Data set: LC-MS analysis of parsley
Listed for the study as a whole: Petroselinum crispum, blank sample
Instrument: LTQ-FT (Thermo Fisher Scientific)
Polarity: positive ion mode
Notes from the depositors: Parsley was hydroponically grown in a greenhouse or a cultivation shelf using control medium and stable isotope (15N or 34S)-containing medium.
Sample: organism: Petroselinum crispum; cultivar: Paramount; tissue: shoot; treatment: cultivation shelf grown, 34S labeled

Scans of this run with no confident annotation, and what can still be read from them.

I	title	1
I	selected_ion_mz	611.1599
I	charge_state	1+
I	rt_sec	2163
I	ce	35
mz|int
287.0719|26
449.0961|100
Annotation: Composition C27H31O16+; not identified further. This scan alone may not settle the call.

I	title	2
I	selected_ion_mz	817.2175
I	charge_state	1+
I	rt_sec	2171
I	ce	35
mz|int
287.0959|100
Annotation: Best ion formula, uncertain: C38H41O20+. This scan alone may not settle the call.

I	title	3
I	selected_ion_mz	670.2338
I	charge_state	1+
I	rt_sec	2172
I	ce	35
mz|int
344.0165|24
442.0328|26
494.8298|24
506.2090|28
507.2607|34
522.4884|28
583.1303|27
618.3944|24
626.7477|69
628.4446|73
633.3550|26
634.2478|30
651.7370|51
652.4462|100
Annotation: Best ion formula, uncertain: C30H40NO16+. Much of the strong signal is not assigned to this ion.

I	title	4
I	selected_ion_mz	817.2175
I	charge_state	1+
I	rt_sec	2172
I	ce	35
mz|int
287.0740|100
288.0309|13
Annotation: Best ion formula, uncertain: C38H41O20+. This scan alone may not settle the call.

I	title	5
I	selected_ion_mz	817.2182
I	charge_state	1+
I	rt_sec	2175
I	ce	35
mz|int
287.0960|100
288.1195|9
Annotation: Best ion formula, uncertain: C38H41O20+. This scan alone may not settle the call.
Candidates, with the chance of each: 0.17 COc1cc(C=CC(=O)OCC2OC(OCC3OC(Oc4cc5c(O)cc(O)cc5[o+]c4-c4ccc(O)c(O)c4)C(O)C(O)C3O)C(O)C(O)C2O)cc(OC)c1O as [M]+; 0.06 COc1cc(C=CC(=O)OCC2OC(Oc3ccc(-c4oc5cc(O)cc(O)c5c(=O)c4OC4OC(CO)C(O)C(O)C4O)cc3)C(O)C(O)C2O)cc(OC)c1O as [M+H]+; 0.03 COc1cc(C=CC(=O)OCC2OC(OC3C(Oc4c(-c5ccc(O)cc5)oc5cc(O)cc(O)c5c4=O)OC(CO)C(O)C3O)C(O)C(O)C2O)cc(OC)c1O as [M+H]+; 0.03 Alatanin 1, COc1cc(C=CC(=O)OC2C(COC3OC(CO)C(O)C(O)C3O)OC(Oc3cc4c(O)cc(O)cc4[o+]c3-c3ccc(O)c(O)c3)C(O)C2O)cc(OC)c1O as [M]+; 0.03 COc1cc(C=CC(=O)OC2C(CO)OC(OCC3OC(Oc4cc5c(O)cc(O)cc5[o+]c4-c4ccc(O)c(O)c4)C(O)C(O)C3O)C(O)C2O)cc(OC)c1O as [M]+; 0.68 not listed
Peaks: 287.0960: C9H19O10+

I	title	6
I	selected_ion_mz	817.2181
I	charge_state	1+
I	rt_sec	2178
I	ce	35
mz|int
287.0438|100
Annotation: Best ion formula, uncertain: C38H41O20+. This scan alone may not settle the call. Much of the strong signal is not assigned to this ion.

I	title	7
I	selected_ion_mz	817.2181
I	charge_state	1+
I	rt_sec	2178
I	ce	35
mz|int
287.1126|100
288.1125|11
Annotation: Best ion formula, uncertain: C38H41O20+. This scan alone may not settle the call.
Peaks: 287.1126: C13H19O7+

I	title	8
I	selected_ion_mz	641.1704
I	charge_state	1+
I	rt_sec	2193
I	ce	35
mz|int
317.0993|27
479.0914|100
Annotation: Best ion formula, uncertain: C28H33O17+. This scan alone may not settle the call. Much of the strong signal is not assigned to this ion.
